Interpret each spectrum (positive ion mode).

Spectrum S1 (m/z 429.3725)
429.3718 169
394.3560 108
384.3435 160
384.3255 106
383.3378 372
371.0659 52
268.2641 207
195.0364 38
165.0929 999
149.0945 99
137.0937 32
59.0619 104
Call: Ion formula probably C29H49O2+. A better scan would help confirm this. tR 3.8 min.

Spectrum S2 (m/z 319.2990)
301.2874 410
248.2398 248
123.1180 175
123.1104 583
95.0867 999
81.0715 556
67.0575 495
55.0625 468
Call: Fragments with one fitting formula: 123.1180 C9H15+, 95.0867 C7H11+. No formula scored well. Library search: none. tR 3.9 min.

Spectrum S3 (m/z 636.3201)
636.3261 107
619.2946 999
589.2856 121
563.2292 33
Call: Ion formula probably C33H52NO7P2+. Another ion of the same compound would help confirm this. tR 4.4 min.
Fragment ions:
589.2856 C32H47O6P2+ (loss of CH5NO)
619.2946 C33H49O7P2+ (loss of NH3)
636.3261 precursor

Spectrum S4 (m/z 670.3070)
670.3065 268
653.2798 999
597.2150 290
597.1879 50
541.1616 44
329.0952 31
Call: Tentative formulas, best first: C32H48NO14+ (score 0.33, explains 74%). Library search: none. tR 3.8 min.

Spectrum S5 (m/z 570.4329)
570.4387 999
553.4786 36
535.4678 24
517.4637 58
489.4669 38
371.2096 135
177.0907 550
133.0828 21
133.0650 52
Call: Tentative formulas, best first: C32H60NO7+ (score 0.13, explains 53%). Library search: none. tR 4.2 min.

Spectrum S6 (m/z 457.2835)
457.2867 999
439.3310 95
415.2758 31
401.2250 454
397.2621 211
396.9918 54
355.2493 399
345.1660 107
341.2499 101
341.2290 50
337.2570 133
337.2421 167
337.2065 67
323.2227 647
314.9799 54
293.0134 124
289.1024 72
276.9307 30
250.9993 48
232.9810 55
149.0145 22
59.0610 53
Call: Ion formula probably C28H42O3P+. A better scan would help confirm this. tR 3.8 min.

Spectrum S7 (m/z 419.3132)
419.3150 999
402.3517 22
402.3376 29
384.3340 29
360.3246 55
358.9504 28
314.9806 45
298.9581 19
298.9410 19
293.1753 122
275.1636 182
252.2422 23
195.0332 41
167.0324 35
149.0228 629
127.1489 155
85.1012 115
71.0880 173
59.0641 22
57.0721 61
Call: Likely formula C26H42O4 ([M+H]+, ion C26H43O4+). Class: Benzene and substituted derivatives. A better scan would help confirm this. tR 4.5 min.
Fragment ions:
85.1012 C6H13+
127.1489 C9H19+
149.0228 C8H5O3+
275.1636 C17H23O3+
293.1753 C17H25O4+
419.3150 precursor
Structure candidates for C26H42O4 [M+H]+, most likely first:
Diisononyl phthalate, CC(C)CCCCCCOC(=O)c1ccccc1C(=O)OCCCCCCC(C)C (13%)
bis(4,5-dimethylheptyl) benzene-1,2-dicarboxylate, CCC(C)C(C)CCCOC(=O)c1ccccc1C(=O)OCCCC(C)C(C)CC (10%)
CC(C)CCCCCCOC(=O)c1ccccc1C(=O)OCCC(C)CC(C)(C)C (7%)
CCCCC(C)CCCOC(=O)c1ccccc1C(=O)OCCCCCCC(C)C (7%)
bis(4,6-dimethylheptyl) benzene-1,2-dicarboxylate, CC(C)CC(C)CCCOC(=O)c1ccccc1C(=O)OCCCC(C)CC(C)C (4%)
none of these (59%)

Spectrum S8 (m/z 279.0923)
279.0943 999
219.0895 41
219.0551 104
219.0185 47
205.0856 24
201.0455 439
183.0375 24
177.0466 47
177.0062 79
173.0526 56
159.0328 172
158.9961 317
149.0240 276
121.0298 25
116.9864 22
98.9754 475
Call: The ion is C18H16OP+. tR 3.7 min.

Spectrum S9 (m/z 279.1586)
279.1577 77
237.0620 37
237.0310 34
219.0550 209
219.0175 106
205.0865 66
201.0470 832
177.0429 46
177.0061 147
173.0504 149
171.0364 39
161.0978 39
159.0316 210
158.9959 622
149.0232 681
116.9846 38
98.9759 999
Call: Ion formula probably C16H23O4+. May be an in-source fragment. Some main peaks are unassigned, so the spectrum may be mixed. tR 4.2 min.

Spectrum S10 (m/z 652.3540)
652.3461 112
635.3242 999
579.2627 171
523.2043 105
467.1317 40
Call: Ion formula probably C34H56NO7P2+. tR 3.9 min.
Fragment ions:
523.2043 C26H37O7P2+
579.2627 C30H45O7P2+ (loss of C4H11N)
635.3242 C34H53O7P2+ (loss of NH3)
652.3461 precursor

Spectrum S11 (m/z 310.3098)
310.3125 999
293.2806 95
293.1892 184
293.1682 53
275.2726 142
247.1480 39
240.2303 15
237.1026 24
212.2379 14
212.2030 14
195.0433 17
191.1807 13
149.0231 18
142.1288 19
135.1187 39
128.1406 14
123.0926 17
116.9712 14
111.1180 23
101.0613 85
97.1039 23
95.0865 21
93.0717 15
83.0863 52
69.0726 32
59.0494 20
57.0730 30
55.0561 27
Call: The ion is C20H40NO+. A better scan would help confirm this. tR 3.7 min.

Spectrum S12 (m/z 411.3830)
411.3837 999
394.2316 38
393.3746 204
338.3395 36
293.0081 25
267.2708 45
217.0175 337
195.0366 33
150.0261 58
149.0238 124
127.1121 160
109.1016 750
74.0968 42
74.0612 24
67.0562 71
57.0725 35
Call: Ion formula probably C26H51O3+. tR 4.7 min.
Fragment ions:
109.1016 C8H13+
127.1121 C8H15O+
393.3746 C26H49O2+ (loss of H2O)
411.3837 precursor

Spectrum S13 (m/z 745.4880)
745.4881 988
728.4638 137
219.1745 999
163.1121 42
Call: Tentatively CC(C)(C)c1cc(Cn2c(=O)n(Cc3cc(C(C)(C)C)c(O)c(C(C)(C)C)c3)c(=O)n(Cc3cc(C(C)(C)C)c(O)c(C(C)(C)C)c3)c2=O)ccc1O (C44H61N3O6, [M+NH4]+). Class: Benzene and substituted derivatives. tR 4.3 min.
Fragment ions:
163.1121 C11H15O+
219.1745 C15H23O+
728.4638 C44H62N3O6+ (loss of NH3)
745.4881 precursor
Structure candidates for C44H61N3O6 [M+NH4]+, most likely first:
CC(C)(C)c1cc(Cn2c(=O)n(Cc3cc(C(C)(C)C)c(O)c(C(C)(C)C)c3)c(=O)n(Cc3cc(C(C)(C)C)c(O)c(C(C)(C)C)c3)c2=O)ccc1O (67%)
none of these (33%)

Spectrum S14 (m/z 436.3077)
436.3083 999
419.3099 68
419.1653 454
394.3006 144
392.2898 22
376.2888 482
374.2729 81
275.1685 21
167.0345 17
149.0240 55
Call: Losses from the precursor: C2H2O to 394.3006, C2H4O2 to 376.2888. No formula scored well. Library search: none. tR 4.6 min.

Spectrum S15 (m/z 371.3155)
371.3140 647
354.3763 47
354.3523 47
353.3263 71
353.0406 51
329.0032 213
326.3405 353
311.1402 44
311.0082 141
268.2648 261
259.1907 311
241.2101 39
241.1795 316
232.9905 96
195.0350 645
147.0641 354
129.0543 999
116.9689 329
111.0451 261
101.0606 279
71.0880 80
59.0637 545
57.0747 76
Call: Likely Di(2-ethylhexyl) adipate, CCCCC(CC)COC(=O)CCCCC(=O)OCC(CC)CCCC (C22H42O4, [M+H]+). tR 4.3 min.

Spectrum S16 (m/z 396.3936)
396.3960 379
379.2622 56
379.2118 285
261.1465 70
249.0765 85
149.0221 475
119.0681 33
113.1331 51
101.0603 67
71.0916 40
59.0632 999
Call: Fragments with one fitting formula: 113.1331 C8H17+, 101.0603 C5H9O2+. No formula scored well. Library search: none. tR 4.4 min.

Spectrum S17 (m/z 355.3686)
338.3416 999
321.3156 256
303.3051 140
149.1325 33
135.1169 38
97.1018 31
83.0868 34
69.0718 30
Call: Ion formula probably C22H47N2O+. tR 4.6 min.
Fragment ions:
338.3416 C22H44NO+ (loss of NH3)

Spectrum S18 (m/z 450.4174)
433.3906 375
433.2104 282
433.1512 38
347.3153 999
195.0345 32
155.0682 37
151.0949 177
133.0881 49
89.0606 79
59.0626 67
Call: Likely formula C25H52O5 ([M+NH4]+, ion C25H56NO5+). tR 3.9 min.
Fragment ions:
347.3153 C20H43O4+
433.3906 C25H53O5+ (loss of NH3)

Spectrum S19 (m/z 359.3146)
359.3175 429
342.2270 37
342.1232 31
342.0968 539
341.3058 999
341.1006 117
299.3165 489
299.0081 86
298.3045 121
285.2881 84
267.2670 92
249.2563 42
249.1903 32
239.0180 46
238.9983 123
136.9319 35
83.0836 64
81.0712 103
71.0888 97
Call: Ion formula probably C21H43O4+. A better scan would help confirm this. tR 3.8 min.

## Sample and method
Organism or sample type: Homo sapiens
Sample: method: positive mode; treatment: before aromatase inhibitor therapy; clinical group: no significant arthralgia, stayed on therapy; material: serum; time: baseline
Project: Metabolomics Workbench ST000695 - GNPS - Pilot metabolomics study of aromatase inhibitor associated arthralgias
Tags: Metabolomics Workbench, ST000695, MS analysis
